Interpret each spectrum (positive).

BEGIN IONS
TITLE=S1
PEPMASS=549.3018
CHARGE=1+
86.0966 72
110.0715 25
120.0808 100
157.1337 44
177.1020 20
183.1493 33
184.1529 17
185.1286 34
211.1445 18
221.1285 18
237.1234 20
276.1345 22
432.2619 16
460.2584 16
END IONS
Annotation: Small ions: 157.1337 C8H17N2O+, 120.0808 C8H10N+, 86.0966 C5H12N+. Often a marker: 120.0808 (phenylalanine immonium), 86.0966 (leucine or isoleucine immonium); isomers are possible. No confident formula. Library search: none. RT = 4.8 min

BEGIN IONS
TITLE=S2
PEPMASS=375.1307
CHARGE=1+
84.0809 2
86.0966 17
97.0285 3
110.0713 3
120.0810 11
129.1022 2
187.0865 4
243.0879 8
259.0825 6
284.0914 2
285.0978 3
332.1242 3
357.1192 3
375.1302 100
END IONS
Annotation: Best ion formula, uncertain: C17H19N4O6+. Confidence 0.58. RT = 4.8 min.
Structure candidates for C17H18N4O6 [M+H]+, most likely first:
- Vitamin B2 aldehyde, Cc1cc2nc3c(=O)[nH]c(=O)nc-3n(CC(O)C(O)C(O)C=O)c2cc1C 0.20
- Cc1cc2nc3c(=O)[nH]c(=O)nc-3n(CC3OC(O)C(O)C3O)c2cc1C 0.05
- something else 0.75
Peaks:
- 375.1302 C17H19N4O6+ (precursor)
- 357.1192 C17H17N4O5+ loss of H2O
- 332.1242 C16H18N3O5+ loss of HNCO
- 285.0978 C14H13N4O3+ loss of C3H6O3
- 284.0914 C16H14NO4+ loss of CH5N3O2
- 259.0825 C12H11N4O3+ loss of C5H8O3
- 243.0879 C12H11N4O2+ loss of C5H8O4
- 187.0865 C11H11N2O+ loss of C6H8N2O5
- 129.1022 C6H13N2O+
- 120.0810 C8H10N+
- 110.0713 C5H8N3+
- 97.0285 C5H5O2+
- 86.0966 C5H12N+
- 84.0809 C5H10N+

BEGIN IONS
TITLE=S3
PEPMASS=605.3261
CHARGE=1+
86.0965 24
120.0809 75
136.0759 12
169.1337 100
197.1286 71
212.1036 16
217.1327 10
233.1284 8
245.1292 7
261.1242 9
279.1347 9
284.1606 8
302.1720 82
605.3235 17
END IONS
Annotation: Best ion formula, uncertain: C29H45N6O8+. A better scan would help confirm this. Confidence 0.72. RT = 4.8 min.
Peaks:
- 605.3235 C29H45N6O8+ (precursor)
- 302.1720 C13H24N3O5+
- 284.1606 C13H22N3O4+
- 261.1242 C14H17N2O3+
- 245.1292 C14H17N2O2+
- 233.1284 C13H17N2O2+
- 212.1036 C9H14N3O3+
- 197.1286 C10H17N2O2+
- 169.1337 C9H17N2O+
- 136.0759 C8H10NO+
- 120.0809 C8H10N+
- 86.0965 C5H12N+

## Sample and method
Organism: Escherichia coli
MS platform: Q Exactive
Strain: Nissle
Method: chelomics
Material: culture extract
Treatment: domoic acid
Data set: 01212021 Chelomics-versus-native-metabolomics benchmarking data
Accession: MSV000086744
